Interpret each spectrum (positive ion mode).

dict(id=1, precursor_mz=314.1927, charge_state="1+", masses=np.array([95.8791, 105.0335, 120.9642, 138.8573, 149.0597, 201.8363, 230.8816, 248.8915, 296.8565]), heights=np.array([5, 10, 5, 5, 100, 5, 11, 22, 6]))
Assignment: Ion formula probably C14H29NNaO5+. Another ion of the same compound would help confirm this. Estimated probability 0.67. Observed at 191 s.

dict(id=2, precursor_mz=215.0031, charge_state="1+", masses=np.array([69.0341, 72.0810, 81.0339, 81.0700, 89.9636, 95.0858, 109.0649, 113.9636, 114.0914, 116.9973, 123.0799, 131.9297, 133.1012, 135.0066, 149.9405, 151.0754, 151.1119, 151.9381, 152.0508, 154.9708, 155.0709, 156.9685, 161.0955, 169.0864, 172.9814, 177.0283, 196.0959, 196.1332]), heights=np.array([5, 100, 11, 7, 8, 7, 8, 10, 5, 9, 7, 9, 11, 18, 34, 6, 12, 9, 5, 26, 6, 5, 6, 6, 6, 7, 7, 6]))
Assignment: Small ions: 81.0339 C5H5O+, 69.0341 C4H5O+. Observed at 193 s.

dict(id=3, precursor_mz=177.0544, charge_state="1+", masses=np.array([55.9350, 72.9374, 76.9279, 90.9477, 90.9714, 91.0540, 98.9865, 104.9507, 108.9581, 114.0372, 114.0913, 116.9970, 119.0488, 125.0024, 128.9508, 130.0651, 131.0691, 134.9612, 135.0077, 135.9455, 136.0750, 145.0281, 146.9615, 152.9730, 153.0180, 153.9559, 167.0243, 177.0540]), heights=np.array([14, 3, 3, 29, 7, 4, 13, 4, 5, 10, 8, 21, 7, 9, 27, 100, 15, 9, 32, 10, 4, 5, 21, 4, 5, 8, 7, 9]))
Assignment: Mass differences fit C3H6 to 135.0077. Ion formula probably C10H9O3+. Another ion of the same compound would help confirm this. Some main peaks are unassigned, so the spectrum may be mixed. Observed at 194 s.

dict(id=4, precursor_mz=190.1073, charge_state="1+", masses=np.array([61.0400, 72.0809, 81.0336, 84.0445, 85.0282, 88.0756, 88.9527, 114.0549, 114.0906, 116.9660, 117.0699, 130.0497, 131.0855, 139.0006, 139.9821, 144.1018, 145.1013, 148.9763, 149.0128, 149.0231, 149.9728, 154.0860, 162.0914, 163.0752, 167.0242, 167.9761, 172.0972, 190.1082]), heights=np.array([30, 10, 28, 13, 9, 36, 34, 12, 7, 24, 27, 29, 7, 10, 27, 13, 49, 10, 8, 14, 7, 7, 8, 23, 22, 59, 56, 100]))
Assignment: Mass differences fit H2O to 172.0972, 2 H2O to 154.0860, CH2O2 to 144.1018. Composition C8H16NO4+; not identified further. Some main peaks are unassigned, so the spectrum may be mixed. Observed at 199 s.

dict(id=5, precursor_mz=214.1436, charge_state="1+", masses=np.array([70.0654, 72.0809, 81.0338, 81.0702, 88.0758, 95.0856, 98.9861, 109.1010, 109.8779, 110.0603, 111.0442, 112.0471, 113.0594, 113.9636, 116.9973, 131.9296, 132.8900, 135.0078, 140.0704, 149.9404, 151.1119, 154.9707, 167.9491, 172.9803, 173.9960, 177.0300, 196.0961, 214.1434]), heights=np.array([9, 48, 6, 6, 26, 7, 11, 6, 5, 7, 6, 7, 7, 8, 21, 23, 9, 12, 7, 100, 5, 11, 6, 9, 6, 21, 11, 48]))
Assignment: Ion formula probably C11H20NO3+. Some main peaks are unassigned, so the spectrum may be mixed. Observed at 200 s.

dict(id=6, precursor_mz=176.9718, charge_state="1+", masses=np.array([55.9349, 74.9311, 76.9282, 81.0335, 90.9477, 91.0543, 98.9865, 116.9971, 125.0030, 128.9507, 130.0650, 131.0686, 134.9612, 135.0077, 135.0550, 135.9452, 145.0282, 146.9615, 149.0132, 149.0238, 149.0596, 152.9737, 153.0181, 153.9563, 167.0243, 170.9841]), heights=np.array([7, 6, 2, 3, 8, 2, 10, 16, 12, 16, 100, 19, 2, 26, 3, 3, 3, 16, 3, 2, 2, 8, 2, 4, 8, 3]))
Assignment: Likely inorganic or metal-containing ion. Estimated probability 0.80. Observed at 206 s.

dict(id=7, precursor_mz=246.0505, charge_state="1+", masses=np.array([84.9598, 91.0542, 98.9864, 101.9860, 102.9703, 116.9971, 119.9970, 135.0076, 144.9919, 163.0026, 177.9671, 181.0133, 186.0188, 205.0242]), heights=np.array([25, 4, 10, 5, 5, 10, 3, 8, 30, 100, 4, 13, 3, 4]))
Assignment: Candidate ion formulas, none certain: C11H8N3O4+, score 0.08. Observed at 208 s.

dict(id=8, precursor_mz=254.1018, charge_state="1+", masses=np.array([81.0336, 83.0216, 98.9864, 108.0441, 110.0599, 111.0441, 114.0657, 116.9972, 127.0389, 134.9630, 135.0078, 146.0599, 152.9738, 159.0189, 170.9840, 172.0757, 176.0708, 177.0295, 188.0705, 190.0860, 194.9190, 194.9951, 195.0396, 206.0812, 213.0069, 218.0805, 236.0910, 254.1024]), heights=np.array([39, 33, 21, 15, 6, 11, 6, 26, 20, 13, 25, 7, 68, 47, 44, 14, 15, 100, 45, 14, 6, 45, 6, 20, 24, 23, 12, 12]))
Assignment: Probably not a sample metabolite as such: calcium adduct ion, CaC6H20N3O5+. Estimated probability 0.61. Observed at 210 s.

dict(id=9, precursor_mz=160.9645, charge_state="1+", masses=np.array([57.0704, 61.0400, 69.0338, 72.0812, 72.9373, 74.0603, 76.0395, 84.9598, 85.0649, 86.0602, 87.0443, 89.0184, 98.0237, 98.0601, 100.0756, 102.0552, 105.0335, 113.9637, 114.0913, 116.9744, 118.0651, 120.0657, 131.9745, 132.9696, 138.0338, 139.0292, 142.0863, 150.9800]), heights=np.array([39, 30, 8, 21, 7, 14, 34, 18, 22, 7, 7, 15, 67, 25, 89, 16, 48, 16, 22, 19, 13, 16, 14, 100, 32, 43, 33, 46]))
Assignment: Mass differences fit CO to 132.9696, CO2 to 116.9744. Observed at 253 s.

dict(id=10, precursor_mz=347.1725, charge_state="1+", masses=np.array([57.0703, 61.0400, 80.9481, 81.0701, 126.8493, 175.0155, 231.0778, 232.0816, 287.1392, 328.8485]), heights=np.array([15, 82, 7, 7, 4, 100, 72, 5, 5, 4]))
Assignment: Small ions: 81.0701 C6H9+, 57.0703 C4H9+. Observed at 271 s.

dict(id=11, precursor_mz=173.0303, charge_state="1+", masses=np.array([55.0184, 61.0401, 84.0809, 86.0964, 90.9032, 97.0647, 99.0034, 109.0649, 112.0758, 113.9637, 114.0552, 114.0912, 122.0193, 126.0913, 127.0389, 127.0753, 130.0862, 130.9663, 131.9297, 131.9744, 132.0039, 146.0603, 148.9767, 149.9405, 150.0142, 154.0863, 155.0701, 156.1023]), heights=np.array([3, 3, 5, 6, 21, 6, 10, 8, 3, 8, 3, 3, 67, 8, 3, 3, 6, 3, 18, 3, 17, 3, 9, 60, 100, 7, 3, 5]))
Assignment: No confident match or formula. Observed at 319 s.

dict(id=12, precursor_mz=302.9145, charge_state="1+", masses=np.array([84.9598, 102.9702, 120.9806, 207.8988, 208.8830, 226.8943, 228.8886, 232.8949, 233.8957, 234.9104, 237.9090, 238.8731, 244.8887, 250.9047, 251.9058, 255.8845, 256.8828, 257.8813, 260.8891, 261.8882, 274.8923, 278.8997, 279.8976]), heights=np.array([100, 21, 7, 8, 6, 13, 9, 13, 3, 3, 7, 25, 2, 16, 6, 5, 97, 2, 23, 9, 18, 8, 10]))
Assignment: Likely inorganic or metal-containing ion. Estimated probability 0.80. Observed at 717 s.

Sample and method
Acquired on: Q Exactive
Study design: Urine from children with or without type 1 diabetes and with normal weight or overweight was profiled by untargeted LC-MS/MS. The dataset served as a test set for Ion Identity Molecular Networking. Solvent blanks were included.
Run type: blank
Method: C18 RP-UHPLC, positive mode, Q Exactive
Study: IIN - Seed Urine Data
MassIVE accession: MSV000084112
